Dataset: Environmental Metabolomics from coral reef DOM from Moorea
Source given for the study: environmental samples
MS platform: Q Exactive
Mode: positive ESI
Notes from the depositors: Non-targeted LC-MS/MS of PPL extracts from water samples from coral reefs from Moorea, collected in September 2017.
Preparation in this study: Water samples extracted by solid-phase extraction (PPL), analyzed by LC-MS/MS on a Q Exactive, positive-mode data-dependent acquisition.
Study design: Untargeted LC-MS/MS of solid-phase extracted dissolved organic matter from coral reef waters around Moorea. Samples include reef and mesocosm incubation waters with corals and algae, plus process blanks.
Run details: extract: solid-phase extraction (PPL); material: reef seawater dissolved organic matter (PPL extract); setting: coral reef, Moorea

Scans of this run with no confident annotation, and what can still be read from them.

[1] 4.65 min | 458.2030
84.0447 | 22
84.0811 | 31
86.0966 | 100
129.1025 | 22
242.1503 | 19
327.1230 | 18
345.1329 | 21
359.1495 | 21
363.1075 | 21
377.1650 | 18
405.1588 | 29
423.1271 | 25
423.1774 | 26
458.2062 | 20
Low-mass fragments fit 129.1025 C6H13N2O+, 86.0966 C5H12N+, 84.0811 C5H10N+, 84.0447 C4H6NO+. Possible markers: 86.0966 (leucine or isoleucine immonium), 84.0811 (lysine or pipecolate immonium), 84.0447 (glutamate or glutamine fragment). Formula: undetermined. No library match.

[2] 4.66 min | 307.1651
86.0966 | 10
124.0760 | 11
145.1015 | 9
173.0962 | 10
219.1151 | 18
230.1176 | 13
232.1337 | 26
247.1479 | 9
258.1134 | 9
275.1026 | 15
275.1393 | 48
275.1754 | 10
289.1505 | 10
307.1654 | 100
Probably not a sample metabolite as such: calcium adduct ion, CaC10H27N4O4+. Confidence 0.54.

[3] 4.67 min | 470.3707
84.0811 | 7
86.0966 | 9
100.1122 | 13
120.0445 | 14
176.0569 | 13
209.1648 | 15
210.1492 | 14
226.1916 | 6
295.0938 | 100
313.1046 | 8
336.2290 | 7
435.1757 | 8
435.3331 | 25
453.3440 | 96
Low-mass fragments fit 100.1122 C6H14N+, 86.0966 C5H12N+, 84.0811 C5H10N+. Formula: undetermined. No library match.

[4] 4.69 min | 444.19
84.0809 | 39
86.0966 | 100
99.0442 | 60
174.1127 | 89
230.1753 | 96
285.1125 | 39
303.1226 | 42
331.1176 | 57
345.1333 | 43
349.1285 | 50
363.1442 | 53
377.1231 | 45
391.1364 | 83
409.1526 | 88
Low-mass fragments fit 174.1127 C8H16NO3+, 99.0442 C5H7O2+, 86.0966 C5H12N+, 84.0809 C5H10N+. Possible markers: 86.0966 (leucine or isoleucine immonium), 84.0809 (lysine or pipecolate immonium). Formula: undetermined. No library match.

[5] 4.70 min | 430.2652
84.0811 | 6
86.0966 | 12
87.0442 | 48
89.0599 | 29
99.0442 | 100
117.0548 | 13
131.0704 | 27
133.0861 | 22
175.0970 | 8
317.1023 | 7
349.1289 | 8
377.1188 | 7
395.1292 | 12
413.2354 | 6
Low-mass fragments fit 133.0861 C6H13O3+, 131.0704 C6H11O3+, 117.0548 C5H9O3+, 99.0442 C5H7O2+, 89.0599 C4H9O2+, 87.0442 C4H7O2+, 86.0966 C5H12N+, 84.0811 C5H10N+. Possible markers: 133.0861 (polyethylene glycol unit), 89.0599 (polyethylene glycol unit). Formula: undetermined. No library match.

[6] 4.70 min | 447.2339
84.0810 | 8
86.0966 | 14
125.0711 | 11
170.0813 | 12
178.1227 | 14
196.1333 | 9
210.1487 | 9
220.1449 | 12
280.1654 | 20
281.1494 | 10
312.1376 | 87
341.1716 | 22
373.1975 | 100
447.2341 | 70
Low-mass fragments fit 170.0813 C8H12NO3+, 125.0711 C6H9N2O+, 86.0966 C5H12N+, 84.0810 C5H10N+. Formula: undetermined. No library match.

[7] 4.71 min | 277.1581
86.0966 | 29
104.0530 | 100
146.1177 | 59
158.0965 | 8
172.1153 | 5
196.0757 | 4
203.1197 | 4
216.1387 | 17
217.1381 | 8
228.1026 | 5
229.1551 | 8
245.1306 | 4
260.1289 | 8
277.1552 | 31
Low-mass fragments fit 146.1177 C7H16NO2+, 86.0966 C5H12N+. Possible markers: 86.0966 (leucine or isoleucine immonium). Formula: undetermined. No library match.

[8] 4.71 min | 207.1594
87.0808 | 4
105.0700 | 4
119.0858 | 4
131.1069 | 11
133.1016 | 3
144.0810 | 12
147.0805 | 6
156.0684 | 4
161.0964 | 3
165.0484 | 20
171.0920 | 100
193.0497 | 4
Low-mass fragments fit 131.1069 C7H15O2+. Formula: undetermined. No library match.

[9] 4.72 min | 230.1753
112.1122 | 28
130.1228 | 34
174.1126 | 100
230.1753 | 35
Low-mass fragments fit 174.1126 C8H16NO3+, 130.1228 C7H16NO+, 112.1122 C7H14N+. Formula: undetermined. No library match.

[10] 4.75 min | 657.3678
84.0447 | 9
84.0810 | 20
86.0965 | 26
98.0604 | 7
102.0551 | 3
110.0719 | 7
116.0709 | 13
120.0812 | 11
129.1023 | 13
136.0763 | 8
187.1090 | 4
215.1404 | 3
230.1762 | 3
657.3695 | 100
Low-mass fragments fit 136.0763 C8H10NO+, 129.1023 C6H13N2O+, 120.0812 C8H10N+, 116.0709 C5H10NO2+, 102.0551 C4H8NO2+, 98.0604 C5H8NO+, 86.0965 C5H12N+, 84.0810 C5H10N+, 84.0447 C4H6NO+. Possible markers: 136.0763 (tyrosine immonium), 120.0812 (phenylalanine immonium), 86.0965 (leucine or isoleucine immonium). Formula: undetermined. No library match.

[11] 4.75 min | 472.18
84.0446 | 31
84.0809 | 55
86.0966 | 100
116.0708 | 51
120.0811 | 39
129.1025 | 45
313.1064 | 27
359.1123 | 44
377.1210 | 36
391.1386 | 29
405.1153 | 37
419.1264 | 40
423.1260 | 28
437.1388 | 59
Low-mass fragments fit 129.1025 C6H13N2O+, 120.0811 C8H10N+, 116.0708 C5H10NO2+, 86.0966 C5H12N+, 84.0809 C5H10N+, 84.0446 C4H6NO+. Possible markers: 120.0811 (phenylalanine immonium), 86.0966 (leucine or isoleucine immonium), 84.0809 (lysine or pipecolate immonium). Formula: undetermined. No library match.

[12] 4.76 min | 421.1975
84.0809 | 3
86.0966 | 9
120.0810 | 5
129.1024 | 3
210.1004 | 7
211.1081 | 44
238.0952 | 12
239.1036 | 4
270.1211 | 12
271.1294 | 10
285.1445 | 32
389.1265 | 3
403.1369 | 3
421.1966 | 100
Low-mass fragments fit 129.1024 C6H13N2O+, 120.0810 C8H10N+, 86.0966 C5H12N+, 84.0809 C5H10N+. Possible markers: 86.0966 (leucine or isoleucine immonium). Formula: undetermined. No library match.

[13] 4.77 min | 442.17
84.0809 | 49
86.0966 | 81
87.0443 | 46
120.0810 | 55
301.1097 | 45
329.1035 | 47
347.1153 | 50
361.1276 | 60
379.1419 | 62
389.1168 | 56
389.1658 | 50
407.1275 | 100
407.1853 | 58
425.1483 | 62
Low-mass fragments fit 120.0810 C8H10N+, 87.0443 C4H7O2+, 86.0966 C5H12N+, 84.0809 C5H10N+. Possible markers: 120.0810 (phenylalanine immonium), 86.0966 (leucine or isoleucine immonium), 84.0809 (lysine or pipecolate immonium). Formula: undetermined. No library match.

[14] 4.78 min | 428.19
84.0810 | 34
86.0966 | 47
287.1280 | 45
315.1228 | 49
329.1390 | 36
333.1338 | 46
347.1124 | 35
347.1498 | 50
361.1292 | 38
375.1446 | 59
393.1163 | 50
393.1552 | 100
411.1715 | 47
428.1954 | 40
Low-mass fragments fit 86.0966 C5H12N+, 84.0810 C5H10N+. Possible markers: 86.0966 (leucine or isoleucine immonium), 84.0810 (lysine or pipecolate immonium). Formula: undetermined. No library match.

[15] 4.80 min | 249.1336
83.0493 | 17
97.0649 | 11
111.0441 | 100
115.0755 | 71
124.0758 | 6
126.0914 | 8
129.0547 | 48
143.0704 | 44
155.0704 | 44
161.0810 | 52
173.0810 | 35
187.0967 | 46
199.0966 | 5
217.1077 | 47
Low-mass fragments fit 143.0704 C7H11O3+, 129.0547 C6H9O3+, 126.0914 C7H12NO+, 124.0758 C7H10NO+, 115.0755 C6H11O2+, 97.0649 C6H9O+, 83.0493 C5H7O+. Formula: undetermined. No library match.

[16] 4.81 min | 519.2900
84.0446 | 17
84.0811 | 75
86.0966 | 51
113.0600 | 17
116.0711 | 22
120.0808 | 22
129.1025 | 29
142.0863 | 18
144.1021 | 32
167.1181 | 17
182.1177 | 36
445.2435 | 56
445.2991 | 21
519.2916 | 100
Low-mass fragments fit 167.1181 C9H15N2O+, 144.1021 C7H14NO2+, 142.0863 C7H12NO2+, 129.1025 C6H13N2O+, 120.0808 C8H10N+, 116.0711 C5H10NO2+, 113.0600 C6H9O2+, 86.0966 C5H12N+, 84.0811 C5H10N+, 84.0446 C4H6NO+. Possible markers: 120.0808 (phenylalanine immonium), 86.0966 (leucine or isoleucine immonium), 84.0811 (lysine or pipecolate immonium). Formula: undetermined. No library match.

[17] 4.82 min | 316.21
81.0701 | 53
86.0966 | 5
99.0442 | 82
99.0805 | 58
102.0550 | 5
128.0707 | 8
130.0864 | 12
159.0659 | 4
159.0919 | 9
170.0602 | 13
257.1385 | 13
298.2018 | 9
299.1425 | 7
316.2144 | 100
Low-mass fragments fit 128.0707 C6H10NO2+, 102.0550 C4H8NO2+, 99.0805 C6H11O+, 99.0442 C5H7O2+, 86.0966 C5H12N+, 81.0701 C6H9+. Formula: undetermined. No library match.

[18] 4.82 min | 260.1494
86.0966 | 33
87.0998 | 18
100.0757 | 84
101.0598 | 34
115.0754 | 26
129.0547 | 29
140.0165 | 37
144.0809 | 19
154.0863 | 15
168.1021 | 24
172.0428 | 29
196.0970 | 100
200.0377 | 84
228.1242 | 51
Low-mass fragments fit 154.0863 C8H12NO2+, 129.0547 C6H9O3+, 115.0754 C6H11O2+, 101.0598 C5H9O2+, 100.0757 C5H10NO+, 86.0966 C5H12N+. Possible markers: 86.0966 (leucine or isoleucine immonium). Formula: undetermined. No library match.

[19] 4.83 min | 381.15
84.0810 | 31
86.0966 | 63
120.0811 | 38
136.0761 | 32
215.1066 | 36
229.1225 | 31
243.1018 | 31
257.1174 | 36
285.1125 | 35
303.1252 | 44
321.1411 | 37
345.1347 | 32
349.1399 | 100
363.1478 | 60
Low-mass fragments fit 136.0761 C8H10NO+, 120.0811 C8H10N+, 86.0966 C5H12N+, 84.0810 C5H10N+. Possible markers: 136.0761 (tyrosine immonium), 120.0811 (phenylalanine immonium), 86.0966 (leucine or isoleucine immonium). Formula: undetermined. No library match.

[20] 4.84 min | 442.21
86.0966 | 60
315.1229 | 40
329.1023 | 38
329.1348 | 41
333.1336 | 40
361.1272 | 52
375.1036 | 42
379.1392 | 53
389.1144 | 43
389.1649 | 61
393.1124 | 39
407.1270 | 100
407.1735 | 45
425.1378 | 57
Low-mass fragments fit 86.0966 C5H12N+. Possible markers: 86.0966 (leucine or isoleucine immonium). Formula: undetermined. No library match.

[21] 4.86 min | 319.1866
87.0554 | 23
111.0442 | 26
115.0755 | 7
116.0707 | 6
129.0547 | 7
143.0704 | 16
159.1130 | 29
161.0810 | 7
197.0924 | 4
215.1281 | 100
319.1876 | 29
Low-mass fragments fit 159.1130 C7H15N2O2+, 143.0704 C7H11O3+, 129.0547 C6H9O3+, 116.0707 C5H10NO2+, 115.0755 C6H11O2+, 111.0442 C6H7O2+, 87.0554 C3H7N2O+. Formula: undetermined. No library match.

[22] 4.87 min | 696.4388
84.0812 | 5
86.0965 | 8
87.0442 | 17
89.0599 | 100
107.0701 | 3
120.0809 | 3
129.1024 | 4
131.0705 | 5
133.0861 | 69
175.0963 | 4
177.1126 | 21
Low-mass fragments fit 133.0861 C6H13O3+, 131.0705 C6H11O3+, 89.0599 C4H9O2+, 87.0442 C4H7O2+, 86.0965 C5H12N+. Possible markers: 133.0861 (polyethylene glycol unit), 89.0599 (polyethylene glycol unit). Formula: undetermined. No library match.

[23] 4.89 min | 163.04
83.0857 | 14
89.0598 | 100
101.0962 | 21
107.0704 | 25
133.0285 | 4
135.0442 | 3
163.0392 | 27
Low-mass fragments fit 89.0598 C4H9O2+. Possible markers: 89.0598 (polyethylene glycol unit). Formula: undetermined. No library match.

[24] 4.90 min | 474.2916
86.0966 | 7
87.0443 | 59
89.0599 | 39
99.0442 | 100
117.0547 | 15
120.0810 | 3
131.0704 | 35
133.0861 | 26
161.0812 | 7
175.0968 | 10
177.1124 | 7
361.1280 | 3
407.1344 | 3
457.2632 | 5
Low-mass fragments fit 161.0812 C7H13O4+, 133.0861 C6H13O3+, 131.0704 C6H11O3+, 117.0547 C5H9O3+, 99.0442 C5H7O2+, 89.0599 C4H9O2+, 87.0443 C4H7O2+, 86.0966 C5H12N+. Possible markers: 133.0861 (polyethylene glycol unit), 89.0599 (polyethylene glycol unit). Formula: undetermined. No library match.

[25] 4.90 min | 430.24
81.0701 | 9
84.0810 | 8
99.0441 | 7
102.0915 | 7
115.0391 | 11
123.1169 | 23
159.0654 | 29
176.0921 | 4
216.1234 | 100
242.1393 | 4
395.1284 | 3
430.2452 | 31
Low-mass fragments fit 123.1169 C9H15+, 115.0391 C5H7O3+, 102.0915 C5H12NO+, 99.0441 C5H7O2+, 84.0810 C5H10N+, 81.0701 C6H9+. Formula: undetermined. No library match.

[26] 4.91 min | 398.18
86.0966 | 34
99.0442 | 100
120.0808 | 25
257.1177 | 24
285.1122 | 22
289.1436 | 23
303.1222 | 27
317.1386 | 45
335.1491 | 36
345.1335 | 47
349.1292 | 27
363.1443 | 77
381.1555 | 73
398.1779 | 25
Low-mass fragments fit 120.0808 C8H10N+, 99.0442 C5H7O2+, 86.0966 C5H12N+. Possible markers: 120.0808 (phenylalanine immonium), 86.0966 (leucine or isoleucine immonium). Formula: undetermined. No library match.

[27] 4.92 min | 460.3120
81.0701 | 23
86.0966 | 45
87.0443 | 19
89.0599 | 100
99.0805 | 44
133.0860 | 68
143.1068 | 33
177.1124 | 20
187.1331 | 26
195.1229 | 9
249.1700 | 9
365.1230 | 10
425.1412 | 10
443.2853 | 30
Low-mass fragments fit 143.1068 C8H15O2+, 133.0860 C6H13O3+, 99.0805 C6H11O+, 89.0599 C4H9O2+, 87.0443 C4H7O2+, 86.0966 C5H12N+, 81.0701 C6H9+. Possible markers: 133.0860 (polyethylene glycol unit), 89.0599 (polyethylene glycol unit). Formula: undetermined. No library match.

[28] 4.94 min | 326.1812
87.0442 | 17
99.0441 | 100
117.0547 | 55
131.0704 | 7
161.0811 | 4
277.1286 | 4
Low-mass fragments fit 131.0704 C6H11O3+, 117.0547 C5H9O3+, 99.0441 C5H7O2+, 87.0442 C4H7O2+. Formula: undetermined. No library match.

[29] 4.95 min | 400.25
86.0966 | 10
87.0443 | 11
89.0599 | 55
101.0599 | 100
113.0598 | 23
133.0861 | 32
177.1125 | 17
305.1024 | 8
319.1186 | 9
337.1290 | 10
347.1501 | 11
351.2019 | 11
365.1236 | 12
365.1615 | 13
Low-mass fragments fit 133.0861 C6H13O3+, 113.0598 C6H9O2+, 101.0599 C5H9O2+, 89.0599 C4H9O2+, 87.0443 C4H7O2+, 86.0966 C5H12N+. Possible markers: 133.0861 (polyethylene glycol unit), 89.0599 (polyethylene glycol unit). Formula: undetermined. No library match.
